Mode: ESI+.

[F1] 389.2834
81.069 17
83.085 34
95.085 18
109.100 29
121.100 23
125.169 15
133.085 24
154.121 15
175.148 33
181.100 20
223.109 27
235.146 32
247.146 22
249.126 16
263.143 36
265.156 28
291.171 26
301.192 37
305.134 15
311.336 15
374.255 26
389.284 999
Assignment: Tentative composition C28H37O+. This scan alone may not settle the call. Retention 11.5 min.

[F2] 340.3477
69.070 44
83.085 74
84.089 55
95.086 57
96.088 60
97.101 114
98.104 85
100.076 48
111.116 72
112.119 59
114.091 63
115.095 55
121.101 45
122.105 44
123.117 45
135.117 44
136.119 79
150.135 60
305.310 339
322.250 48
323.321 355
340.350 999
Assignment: Neutral losses: NH3 to 323.321, H2O + NH3 to 305.310. By mass alone: 121.101 C9H13+, 114.091 C6H12NO+, 111.116 C8H15+, 97.101 C7H13+, 95.086 C7H11+, 83.085 C6H11+, 69.070 C5H9+. Retention 11.5 min.

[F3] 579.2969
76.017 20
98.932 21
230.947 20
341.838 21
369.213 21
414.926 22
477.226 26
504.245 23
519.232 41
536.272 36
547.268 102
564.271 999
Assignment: Tentative composition C35H39N4O4+. This scan alone may not settle the call. Estimated probability 0.72. Retention 11.6 min.
Candidates for C35H38N4O4 [M+H]+, with the chance of each: CCC1=C(C)C2=NC1=CC1=C(C)C3=C(O)CC(=C4NC(=C(C)C5=NC(=C2)C(C(C)=O)=C5C)C(C)C4CCC(=O)OC)C3=N1 0.09; CCC(O)=C1C2=NC(=C1C)C=C1NC(=C3CC(=O)C4=C(C)C(=CC5=NC(=C2)C(C)=C5CC)N=C34)C(CCC(=O)OC)C1C 0.06; something else 0.85
Annotated peaks: 564.271 C34H36N4O4+•; 547.268 C34H35N4O3+ loss of CH4O

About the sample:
Source given for the study: environmental samples
Acquired on: LTQ Orbitrap Elite
Preparation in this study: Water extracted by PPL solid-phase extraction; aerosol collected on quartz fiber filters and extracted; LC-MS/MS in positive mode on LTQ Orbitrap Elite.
Site: Imperial Beach
Latitude and longitude as deposited: 32.58 N, 117.13 W
Extract: PPL solid-phase extraction
Setting: surf zone
Material: seawater or river water
Method: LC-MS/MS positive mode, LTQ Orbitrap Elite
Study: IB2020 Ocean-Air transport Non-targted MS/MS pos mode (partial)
